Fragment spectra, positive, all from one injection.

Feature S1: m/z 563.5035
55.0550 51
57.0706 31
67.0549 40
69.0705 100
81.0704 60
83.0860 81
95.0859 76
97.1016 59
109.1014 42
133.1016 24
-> Small ions: 133.1016 C10H13+, 109.1014 C8H13+, 97.1016 C7H13+, 95.0859 C7H11+, 83.0860 C6H11+, 81.0704 C6H9+, 69.0705 C5H9+, 67.0549 C5H7+. Formula: undetermined. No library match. Observed at 570 s.

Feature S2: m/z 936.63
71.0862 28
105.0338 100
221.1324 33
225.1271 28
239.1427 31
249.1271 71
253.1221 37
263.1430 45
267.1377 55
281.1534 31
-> Small ions: 71.0862 C5H11+. Formula: undetermined. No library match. Observed at 641 s.

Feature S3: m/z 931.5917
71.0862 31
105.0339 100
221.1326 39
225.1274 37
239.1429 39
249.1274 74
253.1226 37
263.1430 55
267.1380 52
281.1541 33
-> Small ions: 71.0862 C5H11+. Formula: undetermined. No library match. Observed at 574 s.

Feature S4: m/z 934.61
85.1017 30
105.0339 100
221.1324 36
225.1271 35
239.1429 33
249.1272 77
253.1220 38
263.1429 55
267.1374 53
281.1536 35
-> Small ions: 85.1017 C6H13+. Formula: undetermined. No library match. Observed at 600 s.

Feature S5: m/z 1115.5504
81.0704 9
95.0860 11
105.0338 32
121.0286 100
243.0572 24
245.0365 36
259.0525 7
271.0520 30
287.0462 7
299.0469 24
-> Small ions: 95.0860 C7H11+, 81.0704 C6H9+. Formula: undetermined. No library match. Observed at 571 s.

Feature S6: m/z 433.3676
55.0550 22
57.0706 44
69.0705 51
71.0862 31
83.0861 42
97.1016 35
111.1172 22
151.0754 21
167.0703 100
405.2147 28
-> Small ions: 111.1172 C8H15+, 97.1016 C7H13+, 83.0861 C6H11+, 71.0862 C5H11+, 69.0705 C5H9+. Formula: undetermined. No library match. Observed at 559 s.

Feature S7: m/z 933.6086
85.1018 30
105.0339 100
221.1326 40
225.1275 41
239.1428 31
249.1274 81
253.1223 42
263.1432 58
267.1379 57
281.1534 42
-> Small ions: 85.1018 C6H13+. Formula: undetermined. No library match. Observed at 600 s.

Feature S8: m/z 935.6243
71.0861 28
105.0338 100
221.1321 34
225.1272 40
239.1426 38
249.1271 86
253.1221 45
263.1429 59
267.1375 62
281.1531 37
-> Small ions: 71.0861 C5H11+. Formula: undetermined. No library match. Observed at 641 s.

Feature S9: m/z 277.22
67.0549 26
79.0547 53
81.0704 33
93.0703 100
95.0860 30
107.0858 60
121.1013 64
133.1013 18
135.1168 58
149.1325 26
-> Small ions: 67.0549 C5H7+. Formula: undetermined. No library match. Observed at 568 s.

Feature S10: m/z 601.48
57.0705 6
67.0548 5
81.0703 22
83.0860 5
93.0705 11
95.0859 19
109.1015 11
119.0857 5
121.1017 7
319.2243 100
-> Small ions: 121.1017 C9H13+, 109.1015 C8H13+, 95.0859 C7H11+, 93.0705 C7H9+, 81.0703 C6H9+, 67.0548 C5H7+, 57.0705 C4H9+. Formula: undetermined. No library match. Observed at 568 s.

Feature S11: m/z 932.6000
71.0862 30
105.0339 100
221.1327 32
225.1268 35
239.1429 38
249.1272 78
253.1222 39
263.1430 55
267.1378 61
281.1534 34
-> Small ions: 71.0862 C5H11+. Formula: undetermined. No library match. Observed at 575 s.

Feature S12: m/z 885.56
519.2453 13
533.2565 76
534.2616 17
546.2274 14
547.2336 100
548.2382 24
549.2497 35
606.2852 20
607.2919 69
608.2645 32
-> Formula: undetermined. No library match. Observed at 618 s.

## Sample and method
Sample origin: Euphorbiaceae
Instrument: Q-Exactive Plus
Preparation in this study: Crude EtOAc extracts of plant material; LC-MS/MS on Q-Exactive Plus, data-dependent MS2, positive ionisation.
Sample: extract: ethyl acetate; material: plant crude extract; method: Q-Exactive Plus, ddMS2, positive mode; setting: New Caledonia
Data set: New Caledonian Euphorbiaceae part2
Accession: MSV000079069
